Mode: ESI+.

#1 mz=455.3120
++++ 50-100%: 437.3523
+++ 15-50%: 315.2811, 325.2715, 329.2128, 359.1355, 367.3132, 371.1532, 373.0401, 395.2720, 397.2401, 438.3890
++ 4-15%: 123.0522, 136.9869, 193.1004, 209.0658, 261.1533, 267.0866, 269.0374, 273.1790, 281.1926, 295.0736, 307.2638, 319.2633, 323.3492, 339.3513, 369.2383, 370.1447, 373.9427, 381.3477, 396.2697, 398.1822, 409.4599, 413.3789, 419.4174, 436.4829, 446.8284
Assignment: Tentative composition C27H44NaO4+. A better scan would help confirm this. Retention 89.9 min.

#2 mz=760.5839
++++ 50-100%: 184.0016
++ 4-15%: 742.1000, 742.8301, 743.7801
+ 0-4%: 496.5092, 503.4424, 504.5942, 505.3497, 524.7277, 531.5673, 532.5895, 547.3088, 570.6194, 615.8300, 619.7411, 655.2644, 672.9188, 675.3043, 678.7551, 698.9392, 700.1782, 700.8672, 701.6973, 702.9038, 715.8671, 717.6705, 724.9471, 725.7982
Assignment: Tentative composition C42H83NO8P+. A better scan would help confirm this. Retention 89.3 min.

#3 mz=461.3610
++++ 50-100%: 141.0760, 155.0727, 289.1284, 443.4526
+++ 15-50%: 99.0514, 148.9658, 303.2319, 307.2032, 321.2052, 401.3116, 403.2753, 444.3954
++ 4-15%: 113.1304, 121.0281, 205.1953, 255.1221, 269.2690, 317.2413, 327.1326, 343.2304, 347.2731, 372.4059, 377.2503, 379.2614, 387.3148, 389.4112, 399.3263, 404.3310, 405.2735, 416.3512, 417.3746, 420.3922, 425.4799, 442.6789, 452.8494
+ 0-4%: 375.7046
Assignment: Tentative composition C29H49O4+. Some main peaks are unassigned, so the spectrum may be mixed. Retention 89.8 min.

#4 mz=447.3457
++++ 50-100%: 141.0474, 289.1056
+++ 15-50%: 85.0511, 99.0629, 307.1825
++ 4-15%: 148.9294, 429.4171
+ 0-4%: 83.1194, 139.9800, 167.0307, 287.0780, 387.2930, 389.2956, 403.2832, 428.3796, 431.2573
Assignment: Tentative composition C28H47O4+. A better scan would help confirm this. Some main peaks are unassigned, so the spectrum may be mixed. Retention 89.5 min.

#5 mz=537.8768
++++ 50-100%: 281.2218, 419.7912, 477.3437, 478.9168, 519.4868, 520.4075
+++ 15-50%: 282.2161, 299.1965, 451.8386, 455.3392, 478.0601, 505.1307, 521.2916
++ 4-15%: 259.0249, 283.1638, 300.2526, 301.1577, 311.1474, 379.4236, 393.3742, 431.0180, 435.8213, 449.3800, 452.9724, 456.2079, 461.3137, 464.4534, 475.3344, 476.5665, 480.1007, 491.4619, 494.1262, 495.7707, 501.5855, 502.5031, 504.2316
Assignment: Likely inorganic or metal-containing ion. A better scan would help confirm this. Retention 89.4 min.

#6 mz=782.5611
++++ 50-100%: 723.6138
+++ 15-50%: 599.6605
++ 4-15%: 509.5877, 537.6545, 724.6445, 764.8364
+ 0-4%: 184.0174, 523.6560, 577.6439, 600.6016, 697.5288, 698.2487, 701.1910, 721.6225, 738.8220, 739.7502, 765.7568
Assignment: Ion formula C42H82NNaO8P+; adduct and structure open. A better scan would help confirm this. Some main peaks are unassigned, so the spectrum may be mixed. Retention 89.5 min.

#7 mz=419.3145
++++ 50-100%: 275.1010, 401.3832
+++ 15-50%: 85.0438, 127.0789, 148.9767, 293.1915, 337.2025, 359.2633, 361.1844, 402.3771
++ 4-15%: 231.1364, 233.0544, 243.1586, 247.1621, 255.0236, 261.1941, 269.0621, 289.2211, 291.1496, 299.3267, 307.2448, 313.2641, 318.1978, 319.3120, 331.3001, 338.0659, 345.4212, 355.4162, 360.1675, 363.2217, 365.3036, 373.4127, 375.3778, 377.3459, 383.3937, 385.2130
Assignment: Ion formula C26H43O4+; adduct and structure open. A better scan would help confirm this. Some main peaks are unassigned, so the spectrum may be mixed. Retention 89.3 min.

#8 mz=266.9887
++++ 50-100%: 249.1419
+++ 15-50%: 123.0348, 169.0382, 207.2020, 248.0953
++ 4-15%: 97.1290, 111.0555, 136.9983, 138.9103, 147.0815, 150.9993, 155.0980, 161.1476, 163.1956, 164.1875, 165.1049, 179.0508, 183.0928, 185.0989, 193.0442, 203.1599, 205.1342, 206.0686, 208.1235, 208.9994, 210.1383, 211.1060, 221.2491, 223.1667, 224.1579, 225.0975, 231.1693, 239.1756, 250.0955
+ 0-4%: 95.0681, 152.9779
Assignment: Likely inorganic or metal-containing ion. A better scan would help confirm this. Retention 89.6 min.

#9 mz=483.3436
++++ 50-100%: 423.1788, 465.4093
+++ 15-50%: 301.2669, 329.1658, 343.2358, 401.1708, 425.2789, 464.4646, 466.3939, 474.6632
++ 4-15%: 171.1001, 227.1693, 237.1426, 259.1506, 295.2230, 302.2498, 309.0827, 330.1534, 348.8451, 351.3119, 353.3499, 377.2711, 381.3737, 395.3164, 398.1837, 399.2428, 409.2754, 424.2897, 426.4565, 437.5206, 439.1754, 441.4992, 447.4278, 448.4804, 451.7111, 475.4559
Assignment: Tentative composition C29H48NaO4+. A better scan would help confirm this. Retention 89.6 min.

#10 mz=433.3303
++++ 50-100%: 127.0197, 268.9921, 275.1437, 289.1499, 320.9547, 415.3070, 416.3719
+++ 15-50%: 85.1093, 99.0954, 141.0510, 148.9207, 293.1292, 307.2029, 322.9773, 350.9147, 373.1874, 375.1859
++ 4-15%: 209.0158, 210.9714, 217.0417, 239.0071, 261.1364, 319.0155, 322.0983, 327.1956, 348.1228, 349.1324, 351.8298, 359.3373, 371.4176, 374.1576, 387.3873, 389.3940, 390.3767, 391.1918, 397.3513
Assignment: Tentative composition C27H45O4+. A better scan would help confirm this. Some main peaks are unassigned, so the spectrum may be mixed. Retention 89.1 min.

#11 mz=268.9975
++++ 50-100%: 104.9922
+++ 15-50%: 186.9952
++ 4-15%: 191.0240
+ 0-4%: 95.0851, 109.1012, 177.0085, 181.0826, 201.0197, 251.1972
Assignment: Reads as salt cluster ion (C6H9O6Na4+). Retention 89.1 min.

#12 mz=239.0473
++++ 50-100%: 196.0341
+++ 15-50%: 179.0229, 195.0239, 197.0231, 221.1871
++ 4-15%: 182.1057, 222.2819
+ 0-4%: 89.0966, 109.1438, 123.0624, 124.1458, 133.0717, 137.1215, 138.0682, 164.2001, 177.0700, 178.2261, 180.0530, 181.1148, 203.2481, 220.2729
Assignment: Likely inorganic or metal-containing ion. A better scan would help confirm this. Retention 89.7 min.

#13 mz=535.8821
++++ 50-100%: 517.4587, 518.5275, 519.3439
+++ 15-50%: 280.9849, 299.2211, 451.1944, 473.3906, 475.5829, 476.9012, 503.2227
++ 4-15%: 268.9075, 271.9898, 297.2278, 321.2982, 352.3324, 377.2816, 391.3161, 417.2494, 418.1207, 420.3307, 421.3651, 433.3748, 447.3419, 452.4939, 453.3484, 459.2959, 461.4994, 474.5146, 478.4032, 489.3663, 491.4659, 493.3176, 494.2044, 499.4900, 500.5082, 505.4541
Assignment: Likely siloxane background ion. A better scan would help confirm this. Retention 89.3 min.

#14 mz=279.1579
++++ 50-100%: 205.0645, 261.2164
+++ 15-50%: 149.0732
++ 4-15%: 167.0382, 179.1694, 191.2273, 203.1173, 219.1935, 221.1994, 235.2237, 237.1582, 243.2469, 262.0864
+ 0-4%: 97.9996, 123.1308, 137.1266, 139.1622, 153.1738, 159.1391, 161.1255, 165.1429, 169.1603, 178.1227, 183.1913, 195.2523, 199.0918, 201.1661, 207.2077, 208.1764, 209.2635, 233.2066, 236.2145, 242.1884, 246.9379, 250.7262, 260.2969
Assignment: Ion formula C16H23O4+; adduct and structure open. A better scan would help confirm this. Some main peaks are unassigned, so the spectrum may be mixed. Retention 90.0 min.

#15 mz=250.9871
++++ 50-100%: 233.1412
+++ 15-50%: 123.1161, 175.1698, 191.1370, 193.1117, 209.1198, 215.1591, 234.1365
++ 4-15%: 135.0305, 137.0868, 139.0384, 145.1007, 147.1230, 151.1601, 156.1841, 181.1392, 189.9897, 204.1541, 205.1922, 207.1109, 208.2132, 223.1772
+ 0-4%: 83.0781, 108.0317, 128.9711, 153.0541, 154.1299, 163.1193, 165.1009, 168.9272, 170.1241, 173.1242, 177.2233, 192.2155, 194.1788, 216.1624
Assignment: Likely inorganic or metal-containing ion. A better scan would help confirm this. Retention 89.2 min.

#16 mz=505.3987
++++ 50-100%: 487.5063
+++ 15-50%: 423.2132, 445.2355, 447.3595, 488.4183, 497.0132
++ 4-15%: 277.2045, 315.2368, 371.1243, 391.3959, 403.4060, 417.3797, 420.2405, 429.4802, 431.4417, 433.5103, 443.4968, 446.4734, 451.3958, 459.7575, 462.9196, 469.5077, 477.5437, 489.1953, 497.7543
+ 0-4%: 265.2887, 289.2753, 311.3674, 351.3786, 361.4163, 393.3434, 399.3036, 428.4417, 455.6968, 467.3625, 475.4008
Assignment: Tentative composition C30H53N2O4+. A better scan would help confirm this. Some main peaks are unassigned, so the spectrum may be mixed. Retention 89.8 min.

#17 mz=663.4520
++++ 50-100%: 495.2655 [C30H40O4P+ (loss of C12H24)], 551.3278 [C34H48O4P+ (loss of C8H16)]
+++ 15-50%: 607.3904 [C38H56O4P+ (loss of C4H8)]
++ 4-15%: 439.2031 [C26H32O4P+]
+ 0-4%: 663.4553 [C42H64O4P+ (precursor)]
Assignment: Tentatively Tris(2,4-di-tert-butylphenyl)phosphate, CC(C)(C)c1ccc(OP(=O)(Oc2ccc(C(C)(C)C)cc2C(C)(C)C)Oc2ccc(C(C)(C)C)cc2C(C)(C)C)c(C(C)(C)C)c1 (C42H63O4P, [M+H]+). Class: Organic phosphoric acids and derivatives. Retention 89.5 min.
Chance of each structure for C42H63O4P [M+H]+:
Tris(2,4-di-tert-butylphenyl)phosphate, CC(C)(C)c1ccc(OP(=O)(Oc2ccc(C(C)(C)C)cc2C(C)(C)C)Oc2ccc(C(C)(C)C)cc2C(C)(C)C)c(C(C)(C)C)c1 0.54
tris(3,5-ditert-butylphenyl) phosphate, CC(C)(C)c1cc(OP(=O)(Oc2cc(C(C)(C)C)cc(C(C)(C)C)c2)Oc2cc(C(C)(C)C)cc(C(C)(C)C)c2)cc(C(C)(C)C)c1 0.04
other 0.42

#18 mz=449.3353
++++ 50-100%: 431.3256 [C26H43N2O3+ (loss of H2O)]
+++ 15-50%: 141.0577 [C10H7N+•], 290.1372, 291.1314, 389.3213, 391.2722 [C23H37NO4+•], 432.3948
++ 4-15%: 85.0639 [C5H9O+], 99.0581, 100.1163, 142.1451, 179.0241, 285.0452, 289.1502, 293.0981, 307.2596 [C15H35N2O4+ (loss of C11H10)], 308.1564, 309.2174 [C17H29N2O3+ (loss of C9H16O)], 321.2939, 335.2346, 347.2326 [C20H31N2O3+ (loss of C6H14O)], 363.8644, 365.0350, 367.1469, 375.3988, 387.4696, 388.6976, 390.3935, 403.4579, 406.4196, 407.3113, 413.4454, 433.2728
+ 0-4%: 143.0748, 223.1268, 414.2420
Assignment: Tentative composition C26H45N2O4+. Retention 89.1 min.

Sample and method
Species: Homo sapiens
MS platform: LTQ Orbitrap Velos
Study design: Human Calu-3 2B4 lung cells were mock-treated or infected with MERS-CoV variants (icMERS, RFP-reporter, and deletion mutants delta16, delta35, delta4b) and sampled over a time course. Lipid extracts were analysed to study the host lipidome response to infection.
Time: 0 hours
Material: Calu-3 2B4 cells
Method: lipidomics, positive mode
Treatment: MERS-CoV delta4b mutant infection
Title: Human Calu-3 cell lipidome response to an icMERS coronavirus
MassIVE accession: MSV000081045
